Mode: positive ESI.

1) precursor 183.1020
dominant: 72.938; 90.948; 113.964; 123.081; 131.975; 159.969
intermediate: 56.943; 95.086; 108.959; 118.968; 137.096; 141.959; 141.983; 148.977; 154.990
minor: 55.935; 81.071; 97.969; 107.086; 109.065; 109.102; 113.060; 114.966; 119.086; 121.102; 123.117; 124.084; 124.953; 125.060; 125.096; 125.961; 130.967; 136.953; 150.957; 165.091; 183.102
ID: The ion is C10H15O3+. A better scan would help confirm this. Some main peaks are unassigned, so the spectrum may be mixed. tR 806 s.

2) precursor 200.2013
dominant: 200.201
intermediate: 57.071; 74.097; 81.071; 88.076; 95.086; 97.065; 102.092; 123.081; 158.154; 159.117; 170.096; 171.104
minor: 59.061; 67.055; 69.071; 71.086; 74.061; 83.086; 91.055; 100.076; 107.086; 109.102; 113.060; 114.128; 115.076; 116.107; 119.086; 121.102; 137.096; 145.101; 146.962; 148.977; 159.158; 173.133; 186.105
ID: C12H26NO+; most likely C12H25NO as [M+H]+. No structure assigned. Confidence 0.79. tR 806 s.
Peak formulas, by exact mass: 57.071 C4H9+ loss of C8H17NO; 67.055 C5H7+ loss of C7H19NO; 69.071 C5H9+ loss of C7H17NO; 71.086 C5H11+ loss of C7H15NO; 74.061 C3H8NO+ loss of C9H18; 74.097 C4H12N+ loss of C8H14O; 81.071 C6H9+ loss of C6H17NO; 83.086 C6H11+ loss of C6H15NO; 88.076 C4H10NO+ loss of C8H16; 95.086 C7H11+ loss of C5H15NO; 97.065 C6H9O+ loss of C6H17N; 100.076 C5H10NO+ loss of C7H16; 102.092 C5H12NO+ loss of C7H14; 107.086 C8H11+ loss of C4H15NO; 109.102 C8H13+ loss of C4H13NO; 114.128 C7H16N+ loss of C5H10O; 116.107 C6H14NO+ loss of C6H12; 158.154 C9H20NO+ loss of C3H6; 200.201 C12H26NO+ precursor

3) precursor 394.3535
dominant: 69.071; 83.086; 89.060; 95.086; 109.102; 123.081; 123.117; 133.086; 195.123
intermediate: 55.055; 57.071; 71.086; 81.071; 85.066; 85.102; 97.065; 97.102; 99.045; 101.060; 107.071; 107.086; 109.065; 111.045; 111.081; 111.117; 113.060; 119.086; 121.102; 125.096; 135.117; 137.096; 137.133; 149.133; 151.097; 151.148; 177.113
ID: C21H48NO5+; most likely C21H44O5 as [M+NH4]+. No structure assigned. Class: Organooxygen compounds. A better scan would help confirm this. Confidence 0.90. tR 803 s.
Peak formulas, by exact mass: 55.055 C4H7+; 57.071 C4H9+; 69.071 C5H9+; 71.086 C5H11+; 81.071 C6H9+; 83.086 C6H11+; 85.066 C5H9O+; 85.102 C6H13+; 95.086 C7H11+; 97.065 C6H9O+; 97.102 C7H13+; 99.045 C5H7O2+; 101.060 C5H9O2+; 107.071 C4H11O3+; 107.086 C8H11+; 109.065 C7H9O+; 109.102 C8H13+; 111.045 C6H7O2+; 111.081 C7H11O+; 111.117 C8H15+; 113.060 C6H9O2+; 119.086 C9H11+; 123.117 C9H15+; 125.096 C8H13O+; 135.117 C10H15+; 137.096 C9H13O+; 137.133 C10H17+; 149.133 C11H17+; 151.097 C6H15O4+; 151.148 C11H19+; 195.123 C8H19O5+ loss of C13H29N
Candidates for C21H44O5 [M+NH4]+, with the chance of each: 2-[2-[2-(2-tridecoxyethoxy)ethoxy]ethoxy]ethanol, CCCCCCCCCCCCCOCCOCCOCCOCCO 0.12; 2-[2-[2-(2-tridecan-7-yloxyethoxy)ethoxy]ethoxy]ethanol, CCCCCCC(CCCCCC)OCCOCCOCCOCCO 0.06; CCCCCCCCCCCC(C)OCCOCCOCCOCCO (in silico) 0.04; none of these 0.78

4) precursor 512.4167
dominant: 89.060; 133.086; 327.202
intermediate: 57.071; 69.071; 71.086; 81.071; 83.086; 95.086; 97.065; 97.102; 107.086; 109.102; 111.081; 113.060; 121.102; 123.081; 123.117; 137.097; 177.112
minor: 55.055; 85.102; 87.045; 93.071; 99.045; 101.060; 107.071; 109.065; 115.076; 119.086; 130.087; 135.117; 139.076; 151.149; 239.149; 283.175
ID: Ion formula probably C26H58NO8+. Confidence 0.57. tR 807 s.
Peak formulas, by exact mass: 55.055 C4H7+; 57.071 C4H9+; 69.071 C5H9+; 71.086 C5H11+; 81.071 C6H9+; 83.086 C6H11+; 85.102 C6H13+; 87.045 C4H7O2+; 89.060 C4H9O2+; 93.071 C7H9+; 95.086 C7H11+; 97.065 C6H9O+; 97.102 C7H13+; 99.045 C5H7O2+; 101.060 C5H9O2+; 107.086 C8H11+; 109.065 C7H9O+; 109.102 C8H13+; 111.081 C7H11O+; 113.060 C6H9O2+; 119.086 C9H11+; 123.117 C9H15+; 137.097 C9H13O+; 177.112 C8H17O4+; 239.149 C10H23O6+; 327.202 C14H31O8+ loss of C12H27N
Candidates for C26H54O8 [M+NH4]+, with the chance of each: Dodecylheptaglycol, CCCCCCCCCCCCOCCOCCOCCOCCOCCOCCOCCO 0.29; none of these 0.71

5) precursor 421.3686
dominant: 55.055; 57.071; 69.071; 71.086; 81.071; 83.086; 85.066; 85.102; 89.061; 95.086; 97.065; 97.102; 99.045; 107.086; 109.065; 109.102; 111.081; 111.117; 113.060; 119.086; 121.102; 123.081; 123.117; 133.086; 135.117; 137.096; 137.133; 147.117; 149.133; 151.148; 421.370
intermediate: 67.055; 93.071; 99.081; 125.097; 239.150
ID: C27H49O3+; most likely C27H48O3 as [M+H]+. No structure assigned. Confidence 0.75. tR 807 s.
Peak formulas, by exact mass: 55.055 C4H7+; 57.071 C4H9+; 67.055 C5H7+; 69.071 C5H9+; 71.086 C5H11+; 81.071 C6H9+; 83.086 C6H11+; 85.066 C5H9O+; 85.102 C6H13+; 93.071 C7H9+; 95.086 C7H11+; 97.065 C6H9O+; 97.102 C7H13+; 99.045 C5H7O2+; 99.081 C6H11O+; 107.086 C8H11+; 109.065 C7H9O+; 109.102 C8H13+; 111.081 C7H11O+; 111.117 C8H15+; 113.060 C6H9O2+; 119.086 C9H11+; 123.117 C9H15+; 125.097 C8H13O+; 135.117 C10H15+; 137.096 C9H13O+; 137.133 C10H17+; 147.117 C11H15+; 149.133 C11H17+; 151.148 C11H19+; 421.370 C27H49O3+ precursor

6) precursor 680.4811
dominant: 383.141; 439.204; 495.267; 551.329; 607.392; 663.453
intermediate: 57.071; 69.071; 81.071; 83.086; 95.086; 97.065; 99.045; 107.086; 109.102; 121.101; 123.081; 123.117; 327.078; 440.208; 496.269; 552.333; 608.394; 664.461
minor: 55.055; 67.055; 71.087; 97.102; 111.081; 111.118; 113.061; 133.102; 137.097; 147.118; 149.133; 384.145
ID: [M+NH4]+ of C42H63O4P, probably Tris(2,4-di-tert-butylphenyl)phosphate, CC(C)(C)c1ccc(OP(=O)(Oc2ccc(C(C)(C)C)cc2C(C)(C)C)Oc2ccc(C(C)(C)C)cc2C(C)(C)C)c(C(C)(C)C)c1. Class: Organic phosphoric acids and derivatives. Confidence 0.83. tR 804 s.
Peak formulas, by exact mass: 57.071 C4H9+; 69.071 C5H9+; 71.087 C5H11+; 81.071 C6H9+; 83.086 C6H11+; 95.086 C7H11+; 97.065 C6H9O+; 97.102 C7H13+; 107.086 C8H11+; 109.102 C8H13+; 111.081 C7H11O+; 111.118 C8H15+; 123.117 C9H15+; 147.118 C11H15+; 383.141 C22H24O4P+; 439.204 C26H32O4P+; 495.267 C30H40O4P+ loss of C12H27N; 551.329 C34H48O4P+ loss of C8H19N; 607.392 C38H56O4P+ loss of C4H11N
Candidates for C42H63O4P [M+NH4]+, with the chance of each: Tris(2,4-di-tert-butylphenyl)phosphate, CC(C)(C)c1ccc(OP(=O)(Oc2ccc(C(C)(C)C)cc2C(C)(C)C)Oc2ccc(C(C)(C)C)cc2C(C)(C)C)c(C(C)(C)C)c1 0.83; none of these 0.17

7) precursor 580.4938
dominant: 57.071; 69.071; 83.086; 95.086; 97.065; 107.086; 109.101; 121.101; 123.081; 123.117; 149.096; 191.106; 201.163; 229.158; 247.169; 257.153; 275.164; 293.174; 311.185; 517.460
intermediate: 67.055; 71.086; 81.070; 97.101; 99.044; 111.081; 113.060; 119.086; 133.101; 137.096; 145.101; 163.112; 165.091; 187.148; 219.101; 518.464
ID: C35H66NO5+; most likely C35H62O5 as [M+NH4]+. No structure assigned. Confidence 0.88. tR 801 s.
Peak formulas, by exact mass: 57.071 C4H9+; 67.055 C5H7+; 69.071 C5H9+; 71.086 C5H11+; 81.070 C6H9+; 83.086 C6H11+; 95.086 C7H11+; 97.065 C6H9O+; 97.101 C7H13+; 99.044 C5H7O2+; 107.086 C8H11+; 109.101 C8H13+; 111.081 C7H11O+; 113.060 C6H9O2+; 119.086 C9H11+; 123.117 C9H15+; 137.096 C9H13O+; 145.101 C11H13+; 149.096 C10H13O+; 163.112 C11H15O+; 165.091 C10H13O2+; 187.148 C14H19+; 191.106 C12H15O2+; 201.163 C15H21+

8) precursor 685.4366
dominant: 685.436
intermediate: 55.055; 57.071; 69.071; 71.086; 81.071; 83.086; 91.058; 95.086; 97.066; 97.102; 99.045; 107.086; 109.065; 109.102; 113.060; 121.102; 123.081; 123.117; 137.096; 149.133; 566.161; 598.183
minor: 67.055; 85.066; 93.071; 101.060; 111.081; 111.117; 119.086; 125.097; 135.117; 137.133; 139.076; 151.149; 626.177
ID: [M+Na]+ of C42H63O4P, probably Tris(2,4-di-tert-butylphenyl)phosphate, CC(C)(C)c1ccc(OP(=O)(Oc2ccc(C(C)(C)C)cc2C(C)(C)C)Oc2ccc(C(C)(C)C)cc2C(C)(C)C)c(C(C)(C)C)c1. Class: Organic phosphoric acids and derivatives. Another ion of the same compound would help confirm this. Confidence 0.78. tR 807 s.
Peak formulas, by exact mass: 55.055 C4H7+; 57.071 C4H9+; 67.055 C5H7+; 69.071 C5H9+; 71.086 C5H11+; 81.071 C6H9+; 83.086 C6H11+; 85.066 C5H9O+; 93.071 C7H9+; 95.086 C7H11+; 97.066 C6H9O+; 97.102 C7H13+; 107.086 C8H11+; 109.065 C7H9O+; 109.102 C8H13+; 111.081 C7H11O+; 111.117 C8H15+; 119.086 C9H11+; 123.117 C9H15+; 125.097 C8H13O+; 135.117 C10H15+; 137.096 C9H13O+; 137.133 C10H17+; 149.133 C11H17+; 151.149 C11H19+; 685.436 C42H63NaO4P+ precursor

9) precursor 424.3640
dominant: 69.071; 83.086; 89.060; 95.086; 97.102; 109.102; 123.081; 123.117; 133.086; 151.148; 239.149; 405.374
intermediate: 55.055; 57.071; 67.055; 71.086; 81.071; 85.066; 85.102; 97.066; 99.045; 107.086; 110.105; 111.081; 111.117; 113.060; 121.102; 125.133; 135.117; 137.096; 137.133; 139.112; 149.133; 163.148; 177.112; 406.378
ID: [M+NH4]+ of C22H46O6; a weak lead is Laureth-5, CCCCCCCCCCCCOCCOCCOCCOCCOCCO or something close to it. A better scan would help confirm this. Confidence 0.59. tR 807 s.
Peak formulas, by exact mass: 55.055 C4H7+; 57.071 C4H9+; 67.055 C5H7+; 69.071 C5H9+; 71.086 C5H11+; 81.071 C6H9+; 83.086 C6H11+; 85.066 C5H9O+; 85.102 C6H13+; 95.086 C7H11+; 97.066 C6H9O+; 97.102 C7H13+; 99.045 C5H7O2+; 107.086 C8H11+; 109.102 C8H13+; 111.081 C7H11O+; 111.117 C8H15+; 113.060 C6H9O2+; 123.117 C9H15+; 125.133 C9H17+; 135.117 C10H15+; 137.096 C9H13O+; 137.133 C10H17+; 139.112 C9H15O+; 149.133 C11H17+; 151.148 C11H19+; 163.148 C12H19+; 239.149 C10H23O6+ loss of C12H27N
Candidates for C22H46O6 [M+NH4]+, with the chance of each: Laureth-5, CCCCCCCCCCCCOCCOCCOCCOCCOCCO 0.59; none of these 0.41

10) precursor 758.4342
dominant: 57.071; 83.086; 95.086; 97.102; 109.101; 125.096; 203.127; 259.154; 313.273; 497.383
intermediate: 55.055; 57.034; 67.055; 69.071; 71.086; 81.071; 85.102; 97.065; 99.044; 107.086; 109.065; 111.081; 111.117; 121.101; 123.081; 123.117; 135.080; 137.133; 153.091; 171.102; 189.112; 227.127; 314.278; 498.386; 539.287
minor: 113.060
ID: C35H68NO14S+; most likely C35H64O14S as [M+NH4]+. No structure assigned. Class: Glycerolipids. Confidence 0.93. tR 802 s.
Peak formulas, by exact mass: 55.055 C4H7+; 57.034 C3H5O+; 57.071 C4H9+; 67.055 C5H7+; 69.071 C5H9+; 71.086 C5H11+; 81.071 C6H9+; 83.086 C6H11+; 85.102 C6H13+; 95.086 C7H11+; 97.065 C6H9O+; 97.102 C7H13+; 99.044 C5H7O2+; 107.086 C8H11+; 109.065 C7H9O+; 109.101 C8H13+; 111.081 C7H11O+; 111.117 C8H15+; 113.060 C6H9O2+; 123.117 C9H15+; 125.096 C8H13O+; 135.080 C9H11O+; 137.133 C10H17+; 153.091 C9H13O2+; 171.102 C9H15O3+; 189.112 C9H17O4+; 497.383 C33H53OS+

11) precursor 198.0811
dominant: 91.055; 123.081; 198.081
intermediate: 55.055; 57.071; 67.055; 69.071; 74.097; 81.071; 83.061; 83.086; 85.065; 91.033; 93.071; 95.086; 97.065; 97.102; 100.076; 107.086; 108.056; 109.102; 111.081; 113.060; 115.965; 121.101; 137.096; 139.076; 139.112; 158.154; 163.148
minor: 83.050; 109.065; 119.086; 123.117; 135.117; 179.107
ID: Ion formula probably C7H12N5S+. A better scan would help confirm this. tR 804 s.

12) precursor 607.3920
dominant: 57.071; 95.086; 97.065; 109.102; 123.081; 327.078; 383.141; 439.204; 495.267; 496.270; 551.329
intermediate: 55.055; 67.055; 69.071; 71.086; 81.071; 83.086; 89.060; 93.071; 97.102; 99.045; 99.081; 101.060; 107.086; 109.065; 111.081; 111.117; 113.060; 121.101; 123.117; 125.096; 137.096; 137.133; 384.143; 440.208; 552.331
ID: Precursor loses C4H8 to 551.329. Fragments with one fitting formula: 137.133 C10H17+, 137.096 C9H13O+, 125.096 C8H13O+, 123.117 C9H15+, 113.060 C6H9O2+, 111.117 C8H15+, 111.081 C7H11O+, 109.102 C8H13+, 109.065 C7H9O+, 107.086 C8H11+, 101.060 C5H9O2+, 99.081 C6H11O+, 99.045 C5H7O2+, 97.102 C7H13+, 97.065 C6H9O+, 95.086 C7H11+, 93.071 C7H9+, 89.060 C4H9O2+, 83.086 C6H11+, 81.071 C6H9+. Tentative formulas, best first: C38H56O4P+ (score 0.15, explains 82%). tR 808 s.

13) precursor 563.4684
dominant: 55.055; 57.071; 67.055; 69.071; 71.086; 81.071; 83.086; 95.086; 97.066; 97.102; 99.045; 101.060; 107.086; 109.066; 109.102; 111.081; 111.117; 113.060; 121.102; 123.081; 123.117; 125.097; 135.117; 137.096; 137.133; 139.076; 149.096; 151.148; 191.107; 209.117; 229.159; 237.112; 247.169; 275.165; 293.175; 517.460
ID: Fragments with one fitting formula: 151.148 C11H19+, 149.096 C10H13O+, 137.133 C10H17+, 135.117 C10H15+, 125.097 C8H13O+, 123.117 C9H15+, 113.060 C6H9O2+, 111.117 C8H15+, 111.081 C7H11O+, 109.102 C8H13+, 109.066 C7H9O+, 107.086 C8H11+, 101.060 C5H9O2+, 99.045 C5H7O2+, 97.102 C7H13+, 97.066 C6H9O+, 95.086 C7H11+, 83.086 C6H11+. tR 809 s.

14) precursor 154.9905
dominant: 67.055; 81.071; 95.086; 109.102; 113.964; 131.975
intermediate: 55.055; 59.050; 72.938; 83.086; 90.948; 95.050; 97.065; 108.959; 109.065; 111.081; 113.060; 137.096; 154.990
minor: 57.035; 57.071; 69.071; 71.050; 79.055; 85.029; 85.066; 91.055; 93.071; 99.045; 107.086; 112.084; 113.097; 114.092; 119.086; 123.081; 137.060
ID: Reads as iron adduct ion (FeC4H7N2O+). Confidence 0.95. tR 805 s.

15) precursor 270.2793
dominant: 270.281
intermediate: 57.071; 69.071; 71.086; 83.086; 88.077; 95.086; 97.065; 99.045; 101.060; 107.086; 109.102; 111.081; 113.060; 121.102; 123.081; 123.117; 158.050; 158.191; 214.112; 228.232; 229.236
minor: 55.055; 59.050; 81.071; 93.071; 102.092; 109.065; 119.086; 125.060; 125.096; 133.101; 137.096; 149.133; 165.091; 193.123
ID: C17H36NO+; most likely C17H35NO as [M+H]+. No structure assigned. Confidence 0.72. tR 804 s.
Peak formulas, by exact mass: 55.055 C4H7+; 57.071 C4H9+; 59.050 C3H7O+; 69.071 C5H9+; 71.086 C5H11+ loss of C12H25NO; 81.071 C6H9+ loss of C11H27NO; 83.086 C6H11+ loss of C11H25NO; 88.077 C4H10NO+ loss of C13H26; 93.071 C7H9+ loss of C10H27NO; 95.086 C7H11+ loss of C10H25NO; 97.065 C6H9O+ loss of C11H27N; 102.092 C5H12NO+ loss of C12H24; 107.086 C8H11+ loss of C9H25NO; 109.102 C8H13+ loss of C9H23NO; 111.081 C7H11O+ loss of C10H25N; 123.117 C9H15+ loss of C8H21NO; 125.096 C8H13O+ loss of C9H23N; 158.191 C10H24N+ loss of C7H12O; 228.232 C14H30NO+ loss of C3H6; 270.281 C17H36NO+ precursor

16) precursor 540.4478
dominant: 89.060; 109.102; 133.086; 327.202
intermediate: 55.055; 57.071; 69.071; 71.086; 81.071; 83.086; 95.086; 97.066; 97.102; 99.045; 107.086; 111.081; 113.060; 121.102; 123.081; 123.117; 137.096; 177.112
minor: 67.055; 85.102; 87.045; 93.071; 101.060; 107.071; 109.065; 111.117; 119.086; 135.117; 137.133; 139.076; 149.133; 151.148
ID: Fragments with one fitting formula: 137.096 C9H13O+, 123.117 C9H15+, 113.060 C6H9O2+, 111.081 C7H11O+, 109.102 C8H13+, 107.086 C8H11+, 99.045 C5H7O2+, 97.102 C7H13+, 97.066 C6H9O+, 95.086 C7H11+, 89.060 C4H9O2+, 83.086 C6H11+, 81.071 C6H9+. Possible markers: 89.060 (polyethylene glycol unit). tR 805 s.

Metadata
Listed for the study as a whole: Synechococcus, environmental samples
Acquired on: Q Exactive
Material: marine DOM
Method: Neg mode, MS1
Project: Dissolved organic matter and algal extract Interlab Study 2021
Keywords: Marine water, Phytoplankton
